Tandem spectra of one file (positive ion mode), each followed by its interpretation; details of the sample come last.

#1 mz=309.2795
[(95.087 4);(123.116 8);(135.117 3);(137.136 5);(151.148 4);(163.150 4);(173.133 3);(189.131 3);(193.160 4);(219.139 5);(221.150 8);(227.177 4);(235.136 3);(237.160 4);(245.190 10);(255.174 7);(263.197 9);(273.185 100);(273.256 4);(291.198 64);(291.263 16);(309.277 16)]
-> The ion is C20H37O2+. A better scan would help confirm this. Some main peaks are unassigned, so the spectrum may be mixed. Observed at 1005 s.

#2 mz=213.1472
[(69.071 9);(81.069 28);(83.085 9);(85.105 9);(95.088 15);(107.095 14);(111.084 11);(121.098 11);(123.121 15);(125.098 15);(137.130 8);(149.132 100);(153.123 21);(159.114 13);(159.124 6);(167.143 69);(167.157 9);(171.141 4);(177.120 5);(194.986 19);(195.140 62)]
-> Likely formula C12H20O3 ([M+H]+, ion C12H21O3+). Observed at 1006 s.
Peaks:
  195.140 C12H19O2+ (H2O lost)
  167.143 C11H19O+ (CH2O2 lost)
  149.132 C11H17+ (CH2O2 + H2O lost)
  83.085 C6H11+
  81.069 C6H9+
  69.071 C5H9+

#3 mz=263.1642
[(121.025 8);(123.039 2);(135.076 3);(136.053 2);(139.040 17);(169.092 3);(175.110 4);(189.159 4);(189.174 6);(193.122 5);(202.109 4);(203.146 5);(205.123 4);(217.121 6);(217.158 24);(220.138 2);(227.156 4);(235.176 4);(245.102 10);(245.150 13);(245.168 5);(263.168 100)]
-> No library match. Formula: undetermined. Precursor loses CH2O2 to 217.158, C2H6O to 217.121. Observed at 1006 s.

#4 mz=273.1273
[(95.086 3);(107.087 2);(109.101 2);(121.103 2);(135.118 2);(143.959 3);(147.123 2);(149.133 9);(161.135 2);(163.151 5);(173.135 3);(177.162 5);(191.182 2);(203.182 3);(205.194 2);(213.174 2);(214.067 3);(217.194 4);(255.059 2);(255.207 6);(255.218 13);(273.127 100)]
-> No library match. Formula: undetermined. Fragments with one fitting formula: 149.133 C11H17+, 147.123 C5H15N4O+, 135.118 C10H15+, 107.087 C8H11+, 95.086 C7H11+. Observed at 1008 s.

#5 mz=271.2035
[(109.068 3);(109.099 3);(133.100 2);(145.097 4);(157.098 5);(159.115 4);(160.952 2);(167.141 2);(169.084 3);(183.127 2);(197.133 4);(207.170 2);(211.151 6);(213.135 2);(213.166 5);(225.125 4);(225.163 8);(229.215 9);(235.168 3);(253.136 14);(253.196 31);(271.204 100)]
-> Tentative composition C19H27O+. Observed at 1012 s.
Peaks:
  271.204 precursor
  253.196 C19H25+ (H2O lost)
  225.163 C17H21+ (C2H6O lost)
  213.166 C16H21+ (C3H6O lost)
  211.151 C16H19+ (C3H8O lost)
  197.133 C15H17+ (C4H10O lost)
  133.100 C10H13+

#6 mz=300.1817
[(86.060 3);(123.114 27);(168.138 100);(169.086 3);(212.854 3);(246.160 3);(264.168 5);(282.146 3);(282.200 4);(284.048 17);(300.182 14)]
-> Tentative composition C15H26NO5+. A better scan would help confirm this. Observed at 1014 s.
Peaks:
  300.182 precursor
  168.138 C10H18NO+

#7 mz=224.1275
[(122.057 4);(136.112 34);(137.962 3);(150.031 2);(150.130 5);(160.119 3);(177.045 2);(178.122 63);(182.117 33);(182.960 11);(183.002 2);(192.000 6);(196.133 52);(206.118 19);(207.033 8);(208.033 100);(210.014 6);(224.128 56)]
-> The ion is C12H18NO3+. Observed at 1016 s.
Peaks:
  224.128 precursor
  206.118 C12H16NO2+ (H2O lost)
  196.133 C11H18NO2+ (CO lost)
  182.117 C10H16NO2+ (C2H2O lost)
  178.122 C11H16NO+ (CH2O2 lost)
  150.130 C10H16N+ (C2H2O3 lost)
  136.112 C9H14N+ (C3H4O3 lost)

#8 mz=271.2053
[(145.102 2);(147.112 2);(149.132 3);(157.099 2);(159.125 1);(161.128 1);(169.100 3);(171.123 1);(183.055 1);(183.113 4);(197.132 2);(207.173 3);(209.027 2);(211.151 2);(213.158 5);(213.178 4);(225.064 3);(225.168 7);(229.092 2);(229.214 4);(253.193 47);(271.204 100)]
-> Likely formula C19H26O ([M+H]+, ion C19H27O+). Observed at 1017 s.
Peaks:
  271.204 precursor
  253.193 C19H25+ (H2O lost)
  207.173 C14H23O+ (C5H4 lost)
  169.100 C13H13+
  149.132 C11H17+

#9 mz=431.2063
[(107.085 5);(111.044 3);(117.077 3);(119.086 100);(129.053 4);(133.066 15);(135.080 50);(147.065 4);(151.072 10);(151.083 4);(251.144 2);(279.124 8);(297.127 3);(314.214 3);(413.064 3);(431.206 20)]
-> Tentative composition C24H31O7+. Observed at 1017 s.
Peaks:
  431.206 precursor
  279.124 C15H19O5+
  135.080 C9H11O+
  133.066 C9H9O+
  119.086 C9H11+
  107.085 C8H11+

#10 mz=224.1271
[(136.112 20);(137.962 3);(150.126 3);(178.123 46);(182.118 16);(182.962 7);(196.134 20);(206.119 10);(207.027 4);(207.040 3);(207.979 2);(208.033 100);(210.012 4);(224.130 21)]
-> The ion is C12H18NO3+. Observed at 1018 s.
Peaks:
  224.130 precursor
  206.119 C12H16NO2+ (H2O lost)
  196.134 C11H18NO2+ (CO lost)
  182.118 C10H16NO2+ (C2H2O lost)
  178.123 C11H16NO+ (CH2O2 lost)
  136.112 C9H14N+ (C3H4O3 lost)

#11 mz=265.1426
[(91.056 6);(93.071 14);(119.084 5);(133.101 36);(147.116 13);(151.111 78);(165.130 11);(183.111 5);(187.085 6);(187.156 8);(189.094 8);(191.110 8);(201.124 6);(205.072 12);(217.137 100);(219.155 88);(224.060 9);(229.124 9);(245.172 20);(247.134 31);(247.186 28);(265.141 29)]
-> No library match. Formula: undetermined. Precursor loses H2O to 247.134, C5H8O4 to 133.101. Fragments with one fitting formula: 93.071 C7H9+. Observed at 1018 s.

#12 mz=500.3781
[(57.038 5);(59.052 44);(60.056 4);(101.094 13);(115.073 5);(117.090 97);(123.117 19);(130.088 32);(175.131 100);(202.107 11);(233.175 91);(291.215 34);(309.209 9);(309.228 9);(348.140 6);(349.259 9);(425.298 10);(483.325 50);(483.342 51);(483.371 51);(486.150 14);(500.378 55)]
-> Tentative composition C24H54NO9+. Another ion of the same compound would help confirm this. Observed at 1020 s.

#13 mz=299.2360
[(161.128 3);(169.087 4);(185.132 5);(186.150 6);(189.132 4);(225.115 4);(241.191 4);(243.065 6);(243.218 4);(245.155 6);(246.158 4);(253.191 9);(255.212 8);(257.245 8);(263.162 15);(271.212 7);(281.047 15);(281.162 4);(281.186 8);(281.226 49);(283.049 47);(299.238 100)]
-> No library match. Formula: undetermined. Precursor loses H2O to 281.226. Observed at 1021 s.

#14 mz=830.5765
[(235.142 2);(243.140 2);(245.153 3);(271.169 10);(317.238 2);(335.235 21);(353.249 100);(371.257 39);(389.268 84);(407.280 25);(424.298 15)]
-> [2M+NH4]+ of C24H38O5; best candidate, uncertain: 3-alpha-7-beta-12-keto, CC(CCC(=O)O)C1CCC2C3C(O)CC4CC(O)CCC4(C)C3CC(=O)C12C. Another ion of the same compound would help confirm this. Observed at 1026 s.
Peaks:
  424.298 C31H38N+
  407.280 C24H39O5+
  389.268 C24H37O4+
  371.257 C24H35O3+
  353.249 C24H33O2+
  335.235 C24H31O+
  271.169 C18H23O2+

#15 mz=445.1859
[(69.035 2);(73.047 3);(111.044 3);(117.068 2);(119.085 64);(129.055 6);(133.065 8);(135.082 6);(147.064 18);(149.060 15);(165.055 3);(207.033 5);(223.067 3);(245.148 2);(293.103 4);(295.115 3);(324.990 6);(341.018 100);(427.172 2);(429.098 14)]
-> Likely siloxane background ion. Observed at 1031 s.

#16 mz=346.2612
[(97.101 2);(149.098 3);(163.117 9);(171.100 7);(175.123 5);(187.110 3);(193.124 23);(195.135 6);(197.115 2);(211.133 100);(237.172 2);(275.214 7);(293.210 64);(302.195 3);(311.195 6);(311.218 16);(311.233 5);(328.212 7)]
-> Tentative composition C18H36NO5+. A better scan would help confirm this. Some main peaks are unassigned, so the spectrum may be mixed. Observed at 1044 s.

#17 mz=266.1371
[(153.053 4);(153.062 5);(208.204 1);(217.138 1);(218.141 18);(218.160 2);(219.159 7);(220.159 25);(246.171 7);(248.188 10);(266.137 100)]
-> The ion is C12H21NNaO4+. Another ion of the same compound would help confirm this. Observed at 1052 s.

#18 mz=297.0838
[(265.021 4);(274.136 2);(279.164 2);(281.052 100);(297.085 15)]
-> Likely siloxane background ion. Observed at 1052 s.

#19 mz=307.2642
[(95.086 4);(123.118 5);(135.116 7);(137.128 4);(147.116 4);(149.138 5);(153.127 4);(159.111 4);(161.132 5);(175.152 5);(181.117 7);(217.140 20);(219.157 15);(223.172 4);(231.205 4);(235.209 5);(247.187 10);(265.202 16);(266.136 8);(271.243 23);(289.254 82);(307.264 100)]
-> Likely formula C20H34O2 ([M+H]+, ion C20H35O2+). Observed at 1052 s.
Peaks:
  307.264 precursor
  289.254 C20H33O+ (H2O lost)
  271.243 C20H31+ (2 H2O lost)
  223.172 C14H23O2+ (C6H12 lost)
  161.132 C12H17+
  153.127 C10H17O+
  147.116 C11H15+
  135.116 C10H15+
  123.118 C9H15+
  95.086 C7H11+

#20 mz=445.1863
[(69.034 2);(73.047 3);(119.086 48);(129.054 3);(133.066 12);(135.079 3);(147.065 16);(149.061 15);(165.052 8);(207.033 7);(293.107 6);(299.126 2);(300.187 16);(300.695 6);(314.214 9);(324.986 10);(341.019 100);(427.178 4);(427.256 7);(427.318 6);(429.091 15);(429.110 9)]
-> Likely siloxane background ion. Observed at 1052 s.

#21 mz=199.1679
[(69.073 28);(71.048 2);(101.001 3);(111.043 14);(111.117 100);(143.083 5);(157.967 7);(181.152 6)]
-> Likely formula C12H22O2 ([M+H]+, ion C12H23O2+). A better scan would help confirm this. Observed at 1069 s.
Peaks:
  111.117 C8H15+ (C4H8O2 lost)
Chance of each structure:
  1-Octen-3-yl butyrate, C=CC(CCCCC)OC(=O)CCC as [M+H]+: 0.11
  CC(C)C(=O)OCC(C)(C)C(O)C(C)C as [M+H-H2O]+: 0.03
  other: 0.86

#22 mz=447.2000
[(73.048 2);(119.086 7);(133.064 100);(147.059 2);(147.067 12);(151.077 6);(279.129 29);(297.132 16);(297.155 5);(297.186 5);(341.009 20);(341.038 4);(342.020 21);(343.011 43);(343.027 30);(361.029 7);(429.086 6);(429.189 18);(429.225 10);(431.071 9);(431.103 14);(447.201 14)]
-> The ion is C24H31O8+. A better scan would help confirm this. Observed at 1070 s.

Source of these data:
Species: Aspergillus sydowii
Mass spectrometer: TripleTOF 5600
Study design: Aspergillus sydowii was grown at optimal (1 M) and saturated (5.13 M) NaCl to study the metabolome under hypersaline stress. Culture supernatants were compared with their matching salt media controls without the fungus.
Preparation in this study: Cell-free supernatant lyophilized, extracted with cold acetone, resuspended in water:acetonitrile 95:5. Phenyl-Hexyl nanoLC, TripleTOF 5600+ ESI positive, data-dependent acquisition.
Material: culture supernatant
Treatment: 1 M NaCl (optimal)
Method: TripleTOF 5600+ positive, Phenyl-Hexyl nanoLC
Strain: EXF-12860
Time: 4 days
Title: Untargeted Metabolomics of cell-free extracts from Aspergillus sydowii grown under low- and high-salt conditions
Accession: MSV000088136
